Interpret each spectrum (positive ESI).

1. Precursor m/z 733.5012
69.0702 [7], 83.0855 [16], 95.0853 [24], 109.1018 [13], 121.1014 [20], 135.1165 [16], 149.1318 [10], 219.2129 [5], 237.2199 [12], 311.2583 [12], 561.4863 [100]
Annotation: Best ion formula, uncertain: C39H74O10P+. Elutes at 1175 s.
Peaks:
  69.0702 C5H9+
  83.0855 C6H11+
  95.0853 C7H11+
  109.1018 C8H13+
  121.1014 C9H13+
  135.1165 C10H15+
  149.1318 C11H17+
  311.2583 C19H35O3+
  561.4863 C36H65O4+ loss of C3H9O6P

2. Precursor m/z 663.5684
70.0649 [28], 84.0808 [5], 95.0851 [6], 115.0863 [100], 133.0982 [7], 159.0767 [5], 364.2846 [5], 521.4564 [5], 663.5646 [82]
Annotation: C40H75N2O5+; most likely C40H74N2O5 as [M+H]+. No structure assigned. Elutes at 1417 s.
Peaks:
  70.0649 C4H8N+
  84.0808 C5H10N+
  95.0851 C7H11+
  115.0863 C5H11N2O+
  159.0767 C6H11N2O3+
  364.2846 C22H38NO3+
  521.4564 C33H61O4+ loss of C7H14N2O
  663.5646 C40H75N2O5+ precursor
Chance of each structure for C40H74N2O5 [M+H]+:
  CCCCCCCC=CCCCCCCCC(=O)OC(C=CCCCCCCCC)CCCCCCC(=O)NC(CCCN)C(=O)O, p=0.08
  CCCCCC=CCC=CCCCCCCCC(=O)OC(CCCCCCCC)CCCCCCCC(=O)NC(CCCN)C(=O)O, p=0.04
  CCCCCC=CCC=CCCCCCCCCCCCC(=O)OC(CCCCCC)CCCCCC(=O)NC(CCCN)C(=O)O, p=0.03
  none of these, p=0.85

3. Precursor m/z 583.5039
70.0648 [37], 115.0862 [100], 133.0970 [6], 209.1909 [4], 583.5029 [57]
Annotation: [M+H]+ of C34H66N2O5; a weak lead is CCCCCCCCCCCCCCC(=O)OC(CCCCCC)CCCCCCC(=O)NC(CCCN)C(=O)O or something close to it. Elutes at 1300 s.
Peaks:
  70.0648 C4H8N+
  115.0862 C5H11N2O+
  133.0970 C5H13N2O2+
  583.5029 C34H67N2O5+ precursor
Chance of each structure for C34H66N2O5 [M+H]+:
  CCCCCCCCCCCCCCC(=O)OC(CCCCCC)CCCCCCC(=O)NC(CCCN)C(=O)O, p=0.15
  CCCCCCCCCCCC(CC(=O)NC(CCCN)C(=O)O)OC(=O)CCCCCCCCCCCC(C)C (in silico), p=0.05
  none of these, p=0.80

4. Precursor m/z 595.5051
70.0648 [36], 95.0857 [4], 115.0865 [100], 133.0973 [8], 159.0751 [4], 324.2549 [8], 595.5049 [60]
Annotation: C35H67N2O5+; most likely C35H66N2O5 as [M+H]+. No structure assigned. Likely class: Carboxylic acids and derivatives. Elutes at 1277 s.
Peaks:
  70.0648 C4H8N+
  95.0857 C7H11+
  115.0865 C5H11N2O+
  133.0973 C5H13N2O2+
  595.5049 C35H67N2O5+ precursor
Chance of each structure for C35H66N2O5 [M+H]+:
  CCCCCCC=CCCCCCCCC(=O)OC(CCCCCC)CCCCCCC(=O)NC(CCCN)C(=O)O, p=0.30
  CCCCC=CCCCCCCCC(=O)OC(CCCCCCCC)CCCCCCC(=O)NC(CCCN)C(=O)O, p=0.07
  none of these, p=0.63

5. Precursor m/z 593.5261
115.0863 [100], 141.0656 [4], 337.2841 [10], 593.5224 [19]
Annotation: Best ion formula, uncertain: C36H69N2O4+. Elutes at 1353 s.
Peaks:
  115.0863 C5H11N2O+
  141.0656 C6H9N2O2+
  337.2841 C20H37N2O2+
  593.5224 C36H69N2O4+ precursor
Chance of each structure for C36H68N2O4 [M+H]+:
  CCCCCCCCCCCCCCCC(=O)OC(CCCCCCCCCCCC)CC(=O)NC1CCCNC1=O (in silico), p=0.12
  none of these, p=0.88

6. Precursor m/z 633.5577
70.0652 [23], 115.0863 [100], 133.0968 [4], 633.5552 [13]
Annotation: Best ion formula, uncertain: C39H73N2O4+. Elutes at 1419 s.
Peaks:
  70.0652 C4H8N+
  115.0863 C5H11N2O+
  133.0968 C5H13N2O2+
  633.5552 C39H73N2O4+ precursor

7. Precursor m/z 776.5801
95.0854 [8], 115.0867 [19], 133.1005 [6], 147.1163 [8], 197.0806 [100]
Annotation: Low-mass fragments fit 147.1163 C11H15+, 133.1005 C10H13+, 115.0867 C5H11N2O+, 95.0854 C7H11+. Elutes at 1353 s.

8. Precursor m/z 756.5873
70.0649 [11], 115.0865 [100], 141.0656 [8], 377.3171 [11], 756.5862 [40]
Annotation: Low-mass fragments fit 141.0656 C6H9N2O2+, 115.0865 C5H11N2O+, 70.0649 C4H8N+. Elutes at 1275 s.

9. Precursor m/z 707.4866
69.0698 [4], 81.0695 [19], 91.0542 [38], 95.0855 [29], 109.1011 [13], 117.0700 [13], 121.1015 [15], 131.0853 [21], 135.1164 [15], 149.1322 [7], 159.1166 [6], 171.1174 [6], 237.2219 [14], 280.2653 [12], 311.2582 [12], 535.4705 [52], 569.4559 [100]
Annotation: C37H72O10P+; most likely C37H71O10P as [M+H]+. No structure assigned. Elutes at 1164 s.
Peaks:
  69.0698 C5H9+
  81.0695 C6H9+
  91.0542 C7H7+
  95.0855 C7H11+
  109.1011 C8H13+
  117.0700 C9H9+
  121.1015 C9H13+
  131.0853 C10H11+
  135.1164 C10H15+
  149.1322 C11H17+
  159.1166 C12H15+
  171.1174 C13H15+
  237.2219 C16H29O+
  311.2582 C19H35O3+
  535.4705 C34H63O4+ loss of C3H9O6P
  569.4559 C30H66O7P+ loss of C7H6O3

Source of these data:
Source: Vibrio
MS platform: impact II
Run details: extract: Lyophilized; strain: Of-T6-17; medium: agar
Dataset: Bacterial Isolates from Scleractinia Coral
